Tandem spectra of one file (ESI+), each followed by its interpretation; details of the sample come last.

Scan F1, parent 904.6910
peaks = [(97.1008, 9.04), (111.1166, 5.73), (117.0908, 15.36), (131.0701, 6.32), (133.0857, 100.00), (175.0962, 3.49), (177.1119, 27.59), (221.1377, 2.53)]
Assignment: Tentatively CCCCCCCCCCCCCCCCCCOCCOCCOCCOCCOCCOCCOCCOCCOCCOCCOCCOCCOCCOCCO or a related isomer (C46H94O15, [M+NH4]+). tR 11.3 min.
Chance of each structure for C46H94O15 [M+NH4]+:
CCCCCCCCCCCCCCCCCCOCCOCCOCCOCCOCCOCCOCCOCCOCCOCCOCCOCCOCCOCCO, p=60%
not listed, p=40%
Fragment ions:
177.1119 = C8H17O4+
133.0857 = C6H13O3+
131.0701 = C6H11O3+
117.0908 = C6H13O2+
111.1166 = C8H15+
97.1008 = C7H13+

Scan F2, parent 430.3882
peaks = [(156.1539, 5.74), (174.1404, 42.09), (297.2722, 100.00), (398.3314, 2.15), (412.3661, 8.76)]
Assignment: Ion formula C25H52NO4+; adduct and structure open. A better scan would help confirm this. tR 12.5 min.

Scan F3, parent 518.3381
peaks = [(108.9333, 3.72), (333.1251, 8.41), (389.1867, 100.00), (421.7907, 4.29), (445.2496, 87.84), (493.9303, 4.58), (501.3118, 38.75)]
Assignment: Ion formula probably C30H49NO4P+. This ion alone may not settle the call. tR 11.4 min.
Fragment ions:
501.3118 = C30H46O4P+ (NH3 lost)
445.2496 = C26H38O4P+ (C4H11N lost)
389.1867 = C22H30O4P+ (C8H19N lost)
333.1251 = C18H22O4P+ (C12H27N lost)

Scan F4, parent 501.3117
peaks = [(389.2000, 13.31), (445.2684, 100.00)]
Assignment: Ion formula probably C30H46O4P+. A better scan would help confirm this. tR 11.6 min.

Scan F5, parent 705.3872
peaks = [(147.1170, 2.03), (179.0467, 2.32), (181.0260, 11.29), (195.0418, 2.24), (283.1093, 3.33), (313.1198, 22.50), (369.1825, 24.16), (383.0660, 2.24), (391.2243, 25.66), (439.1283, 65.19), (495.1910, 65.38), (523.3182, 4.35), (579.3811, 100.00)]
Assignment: Formula candidates: C35H63O10P2+ 0.28; C40H59NaO7P+ 0.09. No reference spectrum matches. tR 10.9 min.

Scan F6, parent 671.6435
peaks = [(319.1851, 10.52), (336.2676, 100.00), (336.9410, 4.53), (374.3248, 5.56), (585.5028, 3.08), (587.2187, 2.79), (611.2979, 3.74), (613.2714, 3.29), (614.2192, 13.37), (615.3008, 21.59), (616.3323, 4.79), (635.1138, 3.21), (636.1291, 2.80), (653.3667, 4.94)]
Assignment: Ion formula probably C44H83N2O2+. This ion alone may not settle the call. tR 12.1 min.
Fragment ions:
336.2676 = C24H34N+

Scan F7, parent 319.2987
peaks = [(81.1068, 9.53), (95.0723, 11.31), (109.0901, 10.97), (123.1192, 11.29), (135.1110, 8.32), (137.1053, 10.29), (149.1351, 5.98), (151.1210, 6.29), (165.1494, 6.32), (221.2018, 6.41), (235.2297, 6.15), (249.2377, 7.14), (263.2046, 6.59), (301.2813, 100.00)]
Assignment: Ion formula C22H39O+; adduct and structure open. A better scan would help confirm this. Some main peaks are unassigned, so the spectrum may be mixed. tR 12.0 min.

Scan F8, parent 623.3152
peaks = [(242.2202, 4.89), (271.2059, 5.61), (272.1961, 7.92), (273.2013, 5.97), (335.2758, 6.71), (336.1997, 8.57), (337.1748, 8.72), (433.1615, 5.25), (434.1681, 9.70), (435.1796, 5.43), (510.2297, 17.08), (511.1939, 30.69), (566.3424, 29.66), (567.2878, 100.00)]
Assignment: Ion formula probably C33H51O7P2+. The selected precursor is its M+2 isotope peak. tR 12.2 min.

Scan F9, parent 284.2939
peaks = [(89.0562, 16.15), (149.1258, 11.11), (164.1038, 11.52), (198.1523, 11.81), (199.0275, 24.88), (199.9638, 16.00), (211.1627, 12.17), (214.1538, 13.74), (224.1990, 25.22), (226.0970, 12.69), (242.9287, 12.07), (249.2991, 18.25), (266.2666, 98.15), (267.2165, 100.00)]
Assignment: Ion formula probably C18H38NO+. tR 10.5 min.

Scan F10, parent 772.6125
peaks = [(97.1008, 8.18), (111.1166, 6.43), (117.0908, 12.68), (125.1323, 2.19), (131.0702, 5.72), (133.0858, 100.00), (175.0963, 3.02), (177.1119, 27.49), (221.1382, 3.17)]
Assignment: Tentatively CCCCCCCCCCCCCCCCCCOCCOCCOCCOCCOCCOCCOCCOCCOCCOCCOCCO or a related isomer (C40H82O12, [M+NH4]+). Class: Organooxygen compounds. tR 11.8 min.
Chance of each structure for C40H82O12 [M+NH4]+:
CCCCCCCCCCCCCCCCCCOCCOCCOCCOCCOCCOCCOCCOCCOCCOCCOCCO, p=60%
not listed, p=40%
Fragment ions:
177.1119 = C8H17O4+
133.0858 = C6H13O3+
131.0702 = C6H11O3+
117.0908 = C6H13O2+
111.1166 = C8H15+
97.1008 = C7H13+

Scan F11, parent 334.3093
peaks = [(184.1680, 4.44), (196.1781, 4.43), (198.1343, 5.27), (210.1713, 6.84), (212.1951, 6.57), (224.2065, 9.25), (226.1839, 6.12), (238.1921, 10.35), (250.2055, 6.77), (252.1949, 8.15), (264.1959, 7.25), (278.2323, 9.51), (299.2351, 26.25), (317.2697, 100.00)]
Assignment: Ion formula probably C22H40NO+. tR 10.5 min.

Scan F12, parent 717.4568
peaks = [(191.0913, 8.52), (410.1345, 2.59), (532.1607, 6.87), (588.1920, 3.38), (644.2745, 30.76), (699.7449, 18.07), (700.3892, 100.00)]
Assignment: Ion formula probably C42H61N4O6+. A better scan would help confirm this. Some main peaks are unassigned, so the spectrum may be mixed. tR 10.7 min.

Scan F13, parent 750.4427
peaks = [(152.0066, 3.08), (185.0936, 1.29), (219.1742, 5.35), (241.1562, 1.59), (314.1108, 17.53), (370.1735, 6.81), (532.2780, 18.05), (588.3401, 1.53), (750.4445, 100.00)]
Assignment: Likely formula C44H61N3O6 ([M+Na]+, ion C44H61N3NaO6+). tR 11.3 min.
Chance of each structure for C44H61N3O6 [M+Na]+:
CC(C)(C)c1cc(Cn2c(=O)n(Cc3cc(C(C)(C)C)c(O)c(C(C)(C)C)c3)c(=O)n(Cc3cc(C(C)(C)C)c(O)c(C(C)(C)C)c3)c2=O)ccc1O, p=24%
CCCCc1cc(O)ccc1Cn1c(=O)n(Cc2cc(CCCC)c(O)c(CCCC)c2)c(=O)n(Cc2cc(CCCC)c(O)c(CCCC)c2)c1=O, p=3%
not listed, p=73%
Fragment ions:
750.4445 = C44H61N3NaO6+ precursor
588.3401 = C33H47N3NaO5+ (C11H14O lost)
532.2780 = C29H39N3NaO5+
370.1735 = C18H25N3NaO4+
314.1108 = C14H17N3NaO4+
241.1562 = C15H22NaO+
219.1742 = C15H23O+
185.0936 = C11H14NaO+
152.0066 = C3H3N3NaO3+

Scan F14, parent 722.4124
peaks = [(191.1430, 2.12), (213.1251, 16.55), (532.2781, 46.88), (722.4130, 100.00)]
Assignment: [M+Na]+ of C42H57N3O6; best candidate, uncertain: Antioxidant TH-1790, Cc1cc(C(C)(C)C)c(O)c(C)c1Cn1c(=O)n(Cc2c(C)cc(C(C)(C)C)c(O)c2C)c(=O)n(Cc2c(C)cc(C(C)(C)C)c(O)c2C)c1=O. Class: Benzene and substituted derivatives. tR 10.7 min.
Chance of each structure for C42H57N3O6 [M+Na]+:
Antioxidant TH-1790, Cc1cc(C(C)(C)C)c(O)c(C)c1Cn1c(=O)n(Cc2c(C)cc(C(C)(C)C)c(O)c2C)c(=O)n(Cc2c(C)cc(C(C)(C)C)c(O)c2C)c1=O, p=57%
CCc1cc(Cn2c(=O)n(Cc3cc(CC)c(O)c(C(C)(C)C)c3)c(=O)n(Cc3cc(CC)c(O)c(C(C)(C)C)c3)c2=O)cc(C(C)(C)C)c1O, p=4%
CC(C)c1cc(Cn2c(=O)n(Cc3cc(C(C)C)c(O)c(C(C)C)c3)c(=O)n(Cc3cc(C(C)C)c(O)c(C(C)C)c3)c2=O)cc(C(C)C)c1O, p=4%
not listed, p=35%
Fragment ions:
722.4130 = C42H57N3NaO6+ precursor
532.2781 = C29H39N3NaO5+ (C13H18O lost)
213.1251 = C13H18NaO+
191.1430 = C13H19O+

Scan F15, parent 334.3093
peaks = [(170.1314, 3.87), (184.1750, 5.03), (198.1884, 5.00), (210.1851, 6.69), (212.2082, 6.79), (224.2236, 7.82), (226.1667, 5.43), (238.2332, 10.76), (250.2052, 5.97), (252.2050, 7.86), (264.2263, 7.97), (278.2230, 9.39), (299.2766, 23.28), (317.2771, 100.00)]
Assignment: Ion formula C22H40NO+; adduct and structure open. A better scan would help confirm this. Some main peaks are unassigned, so the spectrum may be mixed. tR 10.9 min.

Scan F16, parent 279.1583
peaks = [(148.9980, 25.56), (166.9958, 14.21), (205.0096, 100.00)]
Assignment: Ion formula probably C16H23O4+. Some main peaks are unassigned, so the spectrum may be mixed. tR 11.5 min.

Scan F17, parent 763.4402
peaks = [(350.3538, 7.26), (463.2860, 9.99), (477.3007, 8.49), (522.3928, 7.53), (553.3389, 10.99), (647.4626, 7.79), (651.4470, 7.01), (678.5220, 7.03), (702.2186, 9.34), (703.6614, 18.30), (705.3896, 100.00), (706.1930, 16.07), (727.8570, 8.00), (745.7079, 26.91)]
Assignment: Ion formula probably C46H59N4O6+. tR 10.9 min.
Chance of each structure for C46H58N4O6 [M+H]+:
CCC1CN(C)C2Cc3c([nH]c4ccccc34)C(c3cc4c5c([nH]c4cc3OC)C3(C(=O)OC)CC4CC(CC)C3N(CC5)C4CC(C)=O)CC1C2C(=O)OC, p=21%
CCC1CN(C)C2Cc3c([nH]c4ccccc34)C(c3c(OC)ccc4c5c([nH]c34)C3(C(=O)OC)CC4CC(CC)C3N(CC5)C4CC(C)=O)CC1C2C(=O)OC, p=17%
CCC1CN(C)C2Cc3c([nH]c4ccccc34)C(c3cc4[nH]c5c(c4cc3OC)CCN3C(CC(C)=O)C4CC(CC)C3C5(C(=O)OC)C4)CC1C2C(=O)OC, p=9%
not listed, p=53%
Fragment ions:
705.3896 = C44H53N2O6+ (C2H6N2 lost)
553.3389 = C31H45N4O5+
522.3928 = C34H52NO3+
463.2860 = C31H35N4+

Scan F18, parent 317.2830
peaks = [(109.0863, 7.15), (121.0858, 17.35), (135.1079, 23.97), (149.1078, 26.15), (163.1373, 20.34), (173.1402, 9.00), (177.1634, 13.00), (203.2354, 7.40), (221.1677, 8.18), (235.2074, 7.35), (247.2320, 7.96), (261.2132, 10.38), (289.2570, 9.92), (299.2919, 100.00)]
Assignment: Ion formula C22H37O+; adduct and structure open. A better scan would help confirm this. Some main peaks are unassigned, so the spectrum may be mixed. tR 10.6 min.

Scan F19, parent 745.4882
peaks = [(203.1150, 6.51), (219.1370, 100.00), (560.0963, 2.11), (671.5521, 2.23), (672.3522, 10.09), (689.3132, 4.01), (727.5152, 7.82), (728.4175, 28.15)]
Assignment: Tentatively CC(C)(C)c1cc(O)ccc1Cn1c(=O)n(Cc2cc(C(C)(C)C)c(O)c(C(C)(C)C)c2)c(=O)n(Cc2cc(C(C)(C)C)c(O)c(C(C)(C)C)c2)c1=O or a related isomer (C44H61N3O6, [M+NH4]+). This ion alone may not settle the call. tR 11.2 min.
Fragment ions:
219.1370 = C14H19O2+

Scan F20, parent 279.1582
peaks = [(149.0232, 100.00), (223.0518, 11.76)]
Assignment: Likely formula C16H22O4 ([M+H]+, ion C16H23O4+). Class: Benzene and substituted derivatives. tR 12.3 min.
Chance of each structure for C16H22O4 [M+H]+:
Dibutyl phthalate, CCCCOC(=O)c1ccccc1C(=O)OCCCC, p=30%
Diisobutyl phthalate, CC(C)COC(=O)c1ccccc1C(=O)OCC(C)C, p=7%
Octyl hydrogen phthalate, CCCCCCCCOC(=O)c1ccccc1C(=O)O, p=5%
not listed, p=58%
Fragment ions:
149.0232 = C8H5O3+ (C8H18O lost)

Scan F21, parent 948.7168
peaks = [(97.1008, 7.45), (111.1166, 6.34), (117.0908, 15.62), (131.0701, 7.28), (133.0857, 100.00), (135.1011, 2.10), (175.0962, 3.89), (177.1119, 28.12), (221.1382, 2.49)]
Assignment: Tentatively CCCCCCCCCCCCCCCCCCOCCOCCOCCOCCOCCOCCOCCOCCOCCOCCOCCOCCOCCOCCOCCO or a related isomer (C48H98O16, [M+NH4]+). Class: Organooxygen compounds. tR 11.1 min.
Chance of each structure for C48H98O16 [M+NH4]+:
CCCCCCCCCCCCCCCCCCOCCOCCOCCOCCOCCOCCOCCOCCOCCOCCOCCOCCOCCOCCOCCO, p=62%
not listed, p=38%
Fragment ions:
177.1119 = C8H17O4+
133.0857 = C6H13O3+
131.0701 = C6H11O3+
117.0908 = C6H13O2+
111.1166 = C8H15+
97.1008 = C7H13+

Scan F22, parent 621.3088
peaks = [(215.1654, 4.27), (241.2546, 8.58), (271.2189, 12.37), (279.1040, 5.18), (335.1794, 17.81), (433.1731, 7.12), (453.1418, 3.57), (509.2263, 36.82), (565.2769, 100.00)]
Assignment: Ion formula C33H51O7P2+; adduct and structure open. A better scan would help confirm this. Some main peaks are unassigned, so the spectrum may be mixed. tR 12.3 min.

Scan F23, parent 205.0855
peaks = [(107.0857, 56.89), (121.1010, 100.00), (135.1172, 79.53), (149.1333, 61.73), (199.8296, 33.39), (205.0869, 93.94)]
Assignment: Ion formula probably C12H13O3+. A better scan would help confirm this. tR 11.6 min.

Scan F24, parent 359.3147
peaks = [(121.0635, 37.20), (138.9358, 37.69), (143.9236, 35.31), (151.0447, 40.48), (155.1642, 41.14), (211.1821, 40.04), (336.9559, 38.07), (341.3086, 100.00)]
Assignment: Ion formula probably C21H43O4+. tR 11.8 min.

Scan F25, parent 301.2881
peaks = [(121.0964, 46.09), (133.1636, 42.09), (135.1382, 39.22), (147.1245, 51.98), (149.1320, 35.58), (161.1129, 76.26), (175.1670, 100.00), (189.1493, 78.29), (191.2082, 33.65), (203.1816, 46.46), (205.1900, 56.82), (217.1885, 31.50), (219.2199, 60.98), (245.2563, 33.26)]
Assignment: Ion formula C22H37+; adduct and structure open. A better scan would help confirm this. Some main peaks are unassigned, so the spectrum may be mixed. tR 12.0 min.

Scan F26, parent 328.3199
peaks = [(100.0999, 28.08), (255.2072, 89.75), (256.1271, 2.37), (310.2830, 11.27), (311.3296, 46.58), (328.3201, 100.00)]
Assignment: Ion formula probably C20H42NO2+. Some main peaks are unassigned, so the spectrum may be mixed. tR 11.1 min.

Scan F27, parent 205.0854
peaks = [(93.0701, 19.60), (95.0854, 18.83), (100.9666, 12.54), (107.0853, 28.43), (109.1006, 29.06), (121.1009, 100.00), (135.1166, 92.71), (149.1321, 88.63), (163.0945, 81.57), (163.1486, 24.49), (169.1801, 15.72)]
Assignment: Ion formula C12H13O3+; adduct and structure open. A better scan would help confirm this. tR 12.1 min.

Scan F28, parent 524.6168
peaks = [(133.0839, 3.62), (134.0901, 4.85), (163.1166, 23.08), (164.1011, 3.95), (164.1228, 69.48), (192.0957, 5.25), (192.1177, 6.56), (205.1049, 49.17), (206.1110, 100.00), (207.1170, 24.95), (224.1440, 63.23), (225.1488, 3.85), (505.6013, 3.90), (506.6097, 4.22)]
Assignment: Likely inorganic or metal-containing ion. A better scan would help confirm this. tR 12.0 min.

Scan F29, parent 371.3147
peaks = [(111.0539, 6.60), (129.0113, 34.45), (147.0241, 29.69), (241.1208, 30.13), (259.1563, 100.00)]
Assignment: Ion formula C22H43O4+; adduct and structure open. A better scan would help confirm this. Some main peaks are unassigned, so the spectrum may be mixed. tR 12.0 min.

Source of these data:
Acquired on: LTQ Velos ETD
Sample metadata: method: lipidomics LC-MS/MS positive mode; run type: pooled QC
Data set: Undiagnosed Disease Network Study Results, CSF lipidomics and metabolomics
